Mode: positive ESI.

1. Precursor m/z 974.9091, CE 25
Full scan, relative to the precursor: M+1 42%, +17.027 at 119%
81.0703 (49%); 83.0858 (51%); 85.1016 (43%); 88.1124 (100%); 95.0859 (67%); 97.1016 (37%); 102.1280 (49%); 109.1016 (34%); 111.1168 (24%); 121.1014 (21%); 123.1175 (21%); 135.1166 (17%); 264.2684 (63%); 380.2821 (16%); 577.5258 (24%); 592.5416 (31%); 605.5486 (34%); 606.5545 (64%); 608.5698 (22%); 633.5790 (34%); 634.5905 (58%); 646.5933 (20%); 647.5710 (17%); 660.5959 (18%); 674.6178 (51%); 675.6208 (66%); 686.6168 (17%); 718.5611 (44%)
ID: Composition C62H120NO6+; not identified further. A better scan would help confirm this. Retention 1086 s.
Peaks:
264.2684 C18H34N+
135.1166 C10H15+
123.1175 C9H15+
121.1014 C9H13+
111.1168 C8H15+
109.1016 C8H13+
97.1016 C7H13+
95.0859 C7H11+
85.1016 C6H13+
83.0858 C6H11+
81.0703 C6H9+

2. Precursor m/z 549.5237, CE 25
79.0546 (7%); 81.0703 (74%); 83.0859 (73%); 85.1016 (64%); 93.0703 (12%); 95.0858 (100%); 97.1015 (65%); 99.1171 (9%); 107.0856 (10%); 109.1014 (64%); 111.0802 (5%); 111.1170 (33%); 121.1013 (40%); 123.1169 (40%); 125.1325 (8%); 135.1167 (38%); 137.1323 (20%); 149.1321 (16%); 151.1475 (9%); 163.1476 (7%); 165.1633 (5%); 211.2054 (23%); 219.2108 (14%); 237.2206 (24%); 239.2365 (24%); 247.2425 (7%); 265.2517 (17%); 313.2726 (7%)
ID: Ranked ion formulas (unconfirmed): C36H69O3+ 0.89. If C36H69O3+: main product ions: 247.2425 C18H31+, 239.2365 C16H31O+, 237.2206 C16H29O+, 219.2108 C16H27+, 211.2054 C14H27O+, 165.1633 C12H21+, 163.1476 C12H19+, 151.1475 C11H19+, 149.1321 C11H17+, 137.1323 C10H17+, 135.1167 C10H15+, 125.1325 C9H17+, 123.1169 C9H15+, 121.1013 C9H13+, 111.1170 C8H15+, 111.0802 C7H11O+, 109.1014 C8H13+, 107.0856 C8H11+, 99.1171 C7H15+, 97.1015 C7H13+, 95.0858 C7H11+, 93.0703 C7H9+, 85.1016 C6H13+, 83.0859 C6H11+, 81.0703 C6H9+, 79.0546 C6H7+. The spectrum may be mixed. Retention 1086 s.

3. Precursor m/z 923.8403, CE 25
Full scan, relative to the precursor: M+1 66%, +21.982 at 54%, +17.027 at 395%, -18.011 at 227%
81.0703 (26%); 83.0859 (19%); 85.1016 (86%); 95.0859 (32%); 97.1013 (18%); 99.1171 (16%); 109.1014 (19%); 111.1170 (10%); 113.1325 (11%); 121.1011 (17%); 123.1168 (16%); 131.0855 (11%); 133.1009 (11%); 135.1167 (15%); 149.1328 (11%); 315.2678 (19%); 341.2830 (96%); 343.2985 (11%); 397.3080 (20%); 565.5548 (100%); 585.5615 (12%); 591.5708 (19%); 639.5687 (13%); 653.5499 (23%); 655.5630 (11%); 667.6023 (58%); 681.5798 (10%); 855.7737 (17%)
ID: Ion formula probably C61H111O5+. This ion alone may not settle the call. Retention 1086 s.
Peaks:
667.6023 C45H79O3+
653.5499 C43H73O4+
591.5708 C39H75O3+
585.5615 C40H73O2+
565.5548 C37H73O3+
315.2678 C22H35O+
149.1328 C11H17+
135.1167 C10H15+
133.1009 C10H13+
131.0855 C10H11+
123.1168 C9H15+
121.1011 C9H13+
113.1325 C8H17+
111.1170 C8H15+
109.1014 C8H13+
99.1171 C7H15+
97.1013 C7H13+
95.0859 C7H11+
85.1016 C6H13+
83.0859 C6H11+
81.0703 C6H9+

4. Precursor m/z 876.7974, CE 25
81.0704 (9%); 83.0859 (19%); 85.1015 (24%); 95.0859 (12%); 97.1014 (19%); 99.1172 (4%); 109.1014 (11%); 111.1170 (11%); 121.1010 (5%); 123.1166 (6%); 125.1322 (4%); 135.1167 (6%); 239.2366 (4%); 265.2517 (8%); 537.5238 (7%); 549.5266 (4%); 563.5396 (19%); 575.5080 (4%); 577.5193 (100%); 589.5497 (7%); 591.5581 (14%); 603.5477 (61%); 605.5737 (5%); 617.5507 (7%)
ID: Ion formula probably C55H106NO6+. The spectrum may be mixed. Retention 1086 s.
Peaks:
617.5507 C40H73O4+
577.5193 C37H69O4+
563.5396 C37H71O3+
537.5238 C35H69O3+
135.1167 C10H15+
125.1322 C9H17+
123.1166 C9H15+
121.1010 C9H13+
111.1170 C8H15+
109.1014 C8H13+
99.1172 C7H15+
97.1014 C7H13+
95.0859 C7H11+
85.1015 C6H13+
83.0859 C6H11+
81.0704 C6H9+

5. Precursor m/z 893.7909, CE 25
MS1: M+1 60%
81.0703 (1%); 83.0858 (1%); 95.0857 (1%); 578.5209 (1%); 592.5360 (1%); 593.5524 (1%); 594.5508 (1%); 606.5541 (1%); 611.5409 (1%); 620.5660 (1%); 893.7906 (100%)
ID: Ion formula probably C57H106NaO5+. This ion alone may not settle the call. Retention 1086 s.

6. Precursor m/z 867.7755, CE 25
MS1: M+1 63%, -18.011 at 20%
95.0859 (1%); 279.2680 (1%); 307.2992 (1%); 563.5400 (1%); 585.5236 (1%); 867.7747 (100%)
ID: Ion formula probably C55H104NaO5+. Retention 1088 s.
Peaks:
867.7747 C55H104NaO5+ precursor
563.5400 C37H71O3+
307.2992 C21H39O+
279.2680 C19H35O+
95.0859 C7H11+

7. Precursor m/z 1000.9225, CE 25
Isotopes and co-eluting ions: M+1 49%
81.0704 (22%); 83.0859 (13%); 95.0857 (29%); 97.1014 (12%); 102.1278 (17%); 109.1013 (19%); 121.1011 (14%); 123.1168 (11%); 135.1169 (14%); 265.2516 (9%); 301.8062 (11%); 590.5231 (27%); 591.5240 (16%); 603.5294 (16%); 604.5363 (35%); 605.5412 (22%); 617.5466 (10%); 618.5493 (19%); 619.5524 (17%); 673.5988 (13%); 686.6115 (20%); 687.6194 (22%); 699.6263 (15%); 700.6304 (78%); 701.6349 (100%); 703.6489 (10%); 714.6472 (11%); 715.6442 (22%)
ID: Composition C64H122NO6+; not identified further. A better scan would help confirm this. Retention 1089 s.

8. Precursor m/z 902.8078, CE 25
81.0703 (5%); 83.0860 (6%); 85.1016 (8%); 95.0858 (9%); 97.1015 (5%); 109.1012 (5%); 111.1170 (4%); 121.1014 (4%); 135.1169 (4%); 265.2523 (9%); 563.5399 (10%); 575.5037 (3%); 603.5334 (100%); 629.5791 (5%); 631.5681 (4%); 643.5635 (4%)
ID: Low-mass fragments fit 109.1012 C8H13+, 97.1015 C7H13+, 95.0858 C7H11+, 85.1016 C6H13+, 83.0860 C6H11+, 81.0703 C6H9+. The spectrum may be mixed. Retention 1089 s.

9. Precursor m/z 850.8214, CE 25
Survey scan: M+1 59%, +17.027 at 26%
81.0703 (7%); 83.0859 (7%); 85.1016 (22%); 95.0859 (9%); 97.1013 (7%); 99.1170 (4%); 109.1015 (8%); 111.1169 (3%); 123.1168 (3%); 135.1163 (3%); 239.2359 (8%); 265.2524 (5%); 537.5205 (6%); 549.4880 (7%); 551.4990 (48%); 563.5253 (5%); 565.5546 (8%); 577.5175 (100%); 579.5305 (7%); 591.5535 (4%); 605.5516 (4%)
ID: Ion formula probably C54H108NO5+. Much of the strong signal is not assigned to this ion. Retention 1090 s.

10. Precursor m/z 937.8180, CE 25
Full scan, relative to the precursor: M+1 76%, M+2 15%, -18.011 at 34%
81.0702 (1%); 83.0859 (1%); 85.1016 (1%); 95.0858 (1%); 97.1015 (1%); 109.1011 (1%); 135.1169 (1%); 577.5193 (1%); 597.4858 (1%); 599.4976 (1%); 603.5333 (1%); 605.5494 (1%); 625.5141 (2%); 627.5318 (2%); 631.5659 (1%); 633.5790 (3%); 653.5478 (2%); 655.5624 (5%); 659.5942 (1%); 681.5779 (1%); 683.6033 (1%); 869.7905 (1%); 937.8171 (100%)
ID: Likely formula C59H110O6 ([M+Na]+, ion C59H110NaO6+). Retention 1090 s.
Peaks:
937.8171 C59H110NaO6+ precursor
681.5779 C43H78NaO4+
659.5942 C41H80NaO4+
655.5624 C41H76NaO4+
653.5478 C41H74NaO4+
633.5790 C39H78NaO4+
627.5318 C39H72NaO4+
597.4858 C37H66NaO4+
577.5193 C37H69O4+
135.1169 C10H15+
109.1011 C8H13+
97.1015 C7H13+
95.0858 C7H11+
85.1016 C6H13+
83.0859 C6H11+
81.0702 C6H9+

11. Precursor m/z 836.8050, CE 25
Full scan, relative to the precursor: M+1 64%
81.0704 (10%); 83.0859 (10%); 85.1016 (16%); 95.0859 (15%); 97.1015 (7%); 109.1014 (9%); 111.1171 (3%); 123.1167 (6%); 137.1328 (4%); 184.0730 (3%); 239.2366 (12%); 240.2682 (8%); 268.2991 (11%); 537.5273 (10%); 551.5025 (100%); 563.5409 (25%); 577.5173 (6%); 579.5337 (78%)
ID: Ion formula probably C53H106NO5+. Retention 1091 s.
Peaks:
579.5337 C37H71O4+
563.5409 C37H71O3+
551.5025 C35H67O4+
268.2991 C18H38N+
240.2682 C16H34N+
239.2366 C16H31O+
137.1328 C10H17+
123.1167 C9H15+
109.1014 C8H13+
97.1015 C7H13+
95.0859 C7H11+
85.1016 C6H13+
83.0859 C6H11+
81.0704 C6H9+

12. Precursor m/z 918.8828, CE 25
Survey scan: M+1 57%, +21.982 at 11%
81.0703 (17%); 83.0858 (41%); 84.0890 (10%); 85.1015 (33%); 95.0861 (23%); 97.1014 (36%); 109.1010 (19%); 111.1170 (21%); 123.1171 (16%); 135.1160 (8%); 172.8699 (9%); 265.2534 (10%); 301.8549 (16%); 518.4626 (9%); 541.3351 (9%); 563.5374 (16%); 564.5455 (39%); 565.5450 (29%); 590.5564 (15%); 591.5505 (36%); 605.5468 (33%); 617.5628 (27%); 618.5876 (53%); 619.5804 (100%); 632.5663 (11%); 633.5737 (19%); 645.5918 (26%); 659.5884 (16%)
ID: Ion formula probably C59H116NO5+. Retention 1092 s.

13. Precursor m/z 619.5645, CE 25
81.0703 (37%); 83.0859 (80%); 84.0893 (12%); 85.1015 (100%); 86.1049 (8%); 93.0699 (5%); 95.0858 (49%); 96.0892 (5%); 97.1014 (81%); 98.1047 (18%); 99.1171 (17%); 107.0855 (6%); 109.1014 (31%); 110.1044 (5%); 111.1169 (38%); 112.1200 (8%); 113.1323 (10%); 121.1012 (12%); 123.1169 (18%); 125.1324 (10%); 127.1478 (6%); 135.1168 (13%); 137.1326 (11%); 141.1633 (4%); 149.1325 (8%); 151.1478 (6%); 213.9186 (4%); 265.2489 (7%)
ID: Likely formula C40H76O5 ([M+H-H2O]+, ion C40H75O4+). The spectrum may be mixed. Retention 1092 s.
Peaks:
151.1478 C11H19+
149.1325 C11H17+
141.1633 C10H21+
137.1326 C10H17+
135.1168 C10H15+
127.1478 C9H19+
125.1324 C9H17+
123.1169 C9H15+
121.1012 C9H13+
113.1323 C8H17+
111.1169 C8H15+
109.1014 C8H13+
107.0855 C8H11+
99.1171 C7H15+
97.1014 C7H13+
95.0858 C7H11+
93.0699 C7H9+
85.1015 C6H13+
83.0859 C6H11+
81.0703 C6H9+

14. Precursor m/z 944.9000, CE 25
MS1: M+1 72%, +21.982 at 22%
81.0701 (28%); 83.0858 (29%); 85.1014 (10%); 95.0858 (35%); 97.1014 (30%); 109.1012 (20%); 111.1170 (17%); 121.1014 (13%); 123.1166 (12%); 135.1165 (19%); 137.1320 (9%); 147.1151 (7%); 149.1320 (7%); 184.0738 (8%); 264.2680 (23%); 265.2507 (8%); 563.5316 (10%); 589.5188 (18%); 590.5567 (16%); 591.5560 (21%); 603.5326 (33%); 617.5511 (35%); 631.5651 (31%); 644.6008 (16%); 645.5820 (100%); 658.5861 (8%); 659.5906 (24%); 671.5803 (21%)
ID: Composition C61H118NO5+; not identified further. A better scan would help confirm this. Retention 1092 s.
Peaks:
645.5820 C42H77O4+
631.5651 C41H75O4+
617.5511 C40H73O4+
589.5188 C38H69O4+
264.2680 C18H34N+
149.1320 C11H17+
137.1320 C10H17+
135.1165 C10H15+
123.1166 C9H15+
121.1014 C9H13+
111.1170 C8H15+
109.1012 C8H13+
97.1014 C7H13+
95.0858 C7H11+
85.1014 C6H13+
83.0858 C6H11+
81.0701 C6H9+

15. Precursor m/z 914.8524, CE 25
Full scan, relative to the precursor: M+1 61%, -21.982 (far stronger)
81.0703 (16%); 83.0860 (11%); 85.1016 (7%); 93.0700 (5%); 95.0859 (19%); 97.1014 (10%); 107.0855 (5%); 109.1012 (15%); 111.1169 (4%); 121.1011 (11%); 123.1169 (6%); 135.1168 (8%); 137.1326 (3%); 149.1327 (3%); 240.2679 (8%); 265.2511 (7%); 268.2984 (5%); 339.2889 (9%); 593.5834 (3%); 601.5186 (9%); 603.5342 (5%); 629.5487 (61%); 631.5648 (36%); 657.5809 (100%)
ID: Ion formula probably C59H112NO5+. Retention 1093 s.
Peaks:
657.5809 C43H77O4+
631.5648 C41H75O4+
603.5342 C39H71O4+
601.5186 C39H69O4+
339.2889 C21H39O3+
240.2679 C16H34N+
135.1168 C10H15+
123.1169 C9H15+
121.1011 C9H13+
111.1169 C8H15+
109.1012 C8H13+
107.0855 C8H11+
97.1014 C7H13+
95.0859 C7H11+
93.0700 C7H9+
85.1016 C6H13+
83.0860 C6H11+
81.0703 C6H9+

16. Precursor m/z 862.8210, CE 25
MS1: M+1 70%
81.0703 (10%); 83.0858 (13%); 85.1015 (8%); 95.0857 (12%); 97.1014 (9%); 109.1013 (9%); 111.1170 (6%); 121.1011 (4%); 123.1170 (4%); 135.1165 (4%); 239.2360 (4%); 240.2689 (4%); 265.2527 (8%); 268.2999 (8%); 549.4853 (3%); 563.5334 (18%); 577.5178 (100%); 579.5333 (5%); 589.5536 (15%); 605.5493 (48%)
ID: Ion formula probably C55H108NO5+. Retention 1093 s.
Peaks:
605.5493 C39H73O4+
579.5333 C37H71O4+
577.5178 C37H69O4+
268.2999 C18H38N+
265.2527 C18H33O+
240.2689 C16H34N+
135.1165 C10H15+
123.1170 C9H15+
121.1011 C9H13+
111.1170 C8H15+
109.1013 C8H13+
97.1014 C7H13+
95.0857 C7H11+
85.1015 C6H13+
83.0858 C6H11+
81.0703 C6H9+

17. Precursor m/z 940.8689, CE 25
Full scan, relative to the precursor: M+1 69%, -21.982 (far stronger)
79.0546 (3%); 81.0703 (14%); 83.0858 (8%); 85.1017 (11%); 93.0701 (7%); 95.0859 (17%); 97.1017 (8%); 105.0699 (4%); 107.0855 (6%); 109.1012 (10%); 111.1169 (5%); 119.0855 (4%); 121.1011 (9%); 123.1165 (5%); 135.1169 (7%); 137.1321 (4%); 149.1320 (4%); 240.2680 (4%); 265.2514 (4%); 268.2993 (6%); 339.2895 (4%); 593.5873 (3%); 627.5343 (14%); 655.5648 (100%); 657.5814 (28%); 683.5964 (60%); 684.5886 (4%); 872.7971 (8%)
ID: Likely formula C61H110O5 ([M+NH4]+, ion C61H114NO5+). Likely class: Glycerolipids. A better scan would help confirm this. Retention 1093 s.
Peaks:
683.5964 C45H79O4+
657.5814 C43H77O4+
655.5648 C43H75O4+
627.5343 C41H71O4+
268.2993 C18H38N+
135.1169 C10H15+
123.1165 C9H15+
121.1011 C9H13+
111.1169 C8H15+
109.1012 C8H13+
107.0855 C8H11+
97.1017 C7H13+
95.0859 C7H11+
93.0701 C7H9+
85.1017 C6H13+
83.0858 C6H11+
81.0703 C6H9+

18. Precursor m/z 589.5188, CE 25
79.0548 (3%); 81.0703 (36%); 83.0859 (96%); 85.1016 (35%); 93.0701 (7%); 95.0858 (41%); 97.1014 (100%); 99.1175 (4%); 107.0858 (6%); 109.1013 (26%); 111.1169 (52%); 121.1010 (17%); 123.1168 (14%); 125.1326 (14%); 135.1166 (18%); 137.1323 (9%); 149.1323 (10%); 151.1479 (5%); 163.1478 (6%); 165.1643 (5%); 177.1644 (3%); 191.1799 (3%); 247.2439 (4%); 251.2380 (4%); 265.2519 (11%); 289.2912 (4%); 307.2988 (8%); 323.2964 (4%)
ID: Ion formula probably C38H69O4+. The spectrum may be mixed. Retention 1093 s.
Peaks:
265.2519 C18H33O+
165.1643 C12H21+
163.1478 C12H19+
151.1479 C11H19+
149.1323 C11H17+
137.1323 C10H17+
135.1166 C10H15+
125.1326 C9H17+
123.1168 C9H15+
121.1010 C9H13+
111.1169 C8H15+
109.1013 C8H13+
107.0858 C8H11+
97.1014 C7H13+
95.0858 C7H11+
93.0701 C7H9+
85.1016 C6H13+
83.0859 C6H11+
81.0703 C6H9+

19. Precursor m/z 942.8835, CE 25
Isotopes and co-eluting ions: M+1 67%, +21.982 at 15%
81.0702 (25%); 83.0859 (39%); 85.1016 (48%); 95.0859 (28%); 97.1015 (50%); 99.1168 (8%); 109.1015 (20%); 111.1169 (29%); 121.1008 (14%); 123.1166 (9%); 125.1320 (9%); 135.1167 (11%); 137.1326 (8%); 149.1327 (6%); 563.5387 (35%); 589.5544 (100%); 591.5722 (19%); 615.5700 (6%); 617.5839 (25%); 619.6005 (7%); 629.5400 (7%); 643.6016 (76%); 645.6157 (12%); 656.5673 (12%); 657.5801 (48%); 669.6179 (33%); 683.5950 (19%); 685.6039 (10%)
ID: Likely formula C61H112O5 ([M+NH4]+, ion C61H116NO5+). Retention 1094 s.
Peaks:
669.6179 C45H81O3+
643.6016 C43H79O3+
615.5700 C41H75O3+
591.5722 C39H75O3+
589.5544 C39H73O3+
563.5387 C37H71O3+
149.1327 C11H17+
137.1326 C10H17+
135.1167 C10H15+
125.1320 C9H17+
123.1166 C9H15+
121.1008 C9H13+
111.1169 C8H15+
109.1015 C8H13+
99.1168 C7H15+
97.1015 C7H13+
95.0859 C7H11+
85.1016 C6H13+
83.0859 C6H11+
81.0702 C6H9+

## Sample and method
Organism or sample type: Homo sapiens
Instrument: ABI Sciex 6600 TripleTOF
Study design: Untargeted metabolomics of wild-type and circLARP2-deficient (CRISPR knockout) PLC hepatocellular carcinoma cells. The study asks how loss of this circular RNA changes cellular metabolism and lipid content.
Genotype: wild type
Strain: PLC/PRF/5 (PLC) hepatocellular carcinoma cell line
Material: Cultured cells
This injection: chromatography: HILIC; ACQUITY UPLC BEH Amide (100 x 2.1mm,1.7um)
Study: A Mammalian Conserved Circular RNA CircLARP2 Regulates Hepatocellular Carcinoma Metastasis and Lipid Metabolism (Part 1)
